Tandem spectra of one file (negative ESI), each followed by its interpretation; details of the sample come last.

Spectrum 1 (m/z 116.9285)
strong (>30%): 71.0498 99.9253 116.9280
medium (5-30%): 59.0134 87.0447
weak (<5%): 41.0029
No formula scored well. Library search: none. The spectrum may be mixed. Retention 3.7 min. Energy setting: 35.

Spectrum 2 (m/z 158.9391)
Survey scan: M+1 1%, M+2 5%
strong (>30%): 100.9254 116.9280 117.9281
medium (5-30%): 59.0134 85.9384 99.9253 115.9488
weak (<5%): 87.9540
Likely inorganic or metal-containing ion. Retention 3.6 min. Energy setting: 35.

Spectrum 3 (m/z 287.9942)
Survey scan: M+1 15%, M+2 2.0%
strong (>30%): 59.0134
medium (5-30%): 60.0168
By mass alone: 59.0134 C2H3O2-. Tentative formulas, best first: C8H8N3O5P2- (score 0.11, explains 56%). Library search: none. Retention 3.7 min. Energy setting: 35.

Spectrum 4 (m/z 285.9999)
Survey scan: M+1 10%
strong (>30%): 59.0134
By mass alone: 59.0134 C2H3O2-. Tentative formulas, best first: C6H10ClN3O6P- (score 0.15, explains 65%); C7H10Cl2N3O5- (score 0.10, explains 68%). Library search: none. Retention 3.6 min. Energy setting: 35.

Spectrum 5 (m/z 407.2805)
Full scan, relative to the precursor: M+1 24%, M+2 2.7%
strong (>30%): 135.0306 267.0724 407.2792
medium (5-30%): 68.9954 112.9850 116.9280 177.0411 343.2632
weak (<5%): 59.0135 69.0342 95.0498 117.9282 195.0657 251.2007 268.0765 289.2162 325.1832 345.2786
Composition C24H39O5-; not identified further. A better scan would help confirm this. Retention 3.7 min. Energy setting: 35.

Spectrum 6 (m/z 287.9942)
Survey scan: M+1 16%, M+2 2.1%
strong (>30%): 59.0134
By mass alone: 59.0134 C2H3O2-. Tentative formulas, best first: C8H8N3O5P2- (score 0.44, explains 94%). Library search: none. Retention 3.6 min. Energy setting: 35.

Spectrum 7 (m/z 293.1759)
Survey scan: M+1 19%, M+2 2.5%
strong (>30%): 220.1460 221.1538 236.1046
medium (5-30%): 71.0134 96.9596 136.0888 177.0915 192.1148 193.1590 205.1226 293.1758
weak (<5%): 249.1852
Likely CC(C)(C)C1=CC(O)(CCC(=O)O)C=C(C(C)(C)C)C1=O or a close isomer (C17H26O4, [M-H]-). Likely class: Prenol lipids. Retention 3.6 min. Energy setting: 35.
Possible structures for C17H26O4 [M-H]- (probability): 0.48 CC(C)(C)C1=CC(O)(CCC(=O)O)C=C(C(C)(C)C)C1=O; 0.52 none of these
Peak assignments: 71.0134 = C3H3O2-; 136.0888 = C9H12O-•; 177.0915 = C11H13O2-; 192.1148 = C12H16O2-•; 193.1590 = C13H21O-; 205.1226 = C13H17O2-; 220.1460 = C14H20O2-•; 221.1538 = C14H21O2-; 236.1046 = C13H16O4-•; 249.1852 = C16H25O2-; 293.1758 = C17H25O4- precursor

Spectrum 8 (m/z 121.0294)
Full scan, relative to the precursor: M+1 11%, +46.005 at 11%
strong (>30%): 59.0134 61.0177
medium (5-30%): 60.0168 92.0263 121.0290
Likely formula C7H6O2 ([M-H]-, ion C7H5O2-). Retention 3.6 min. Energy setting: 35.

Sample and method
Source: Homo sapiens
MS platform: Thermo Orbitrap Fusion Lumos Tribrid
Clinical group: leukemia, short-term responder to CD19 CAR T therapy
Treatment: CD19 CAR T cell therapy
Time: day 28 after CAR T infusion
Method: HILIC negative
Material: bone marrow serum
Sample: sample source: Bone marrow serum
Title: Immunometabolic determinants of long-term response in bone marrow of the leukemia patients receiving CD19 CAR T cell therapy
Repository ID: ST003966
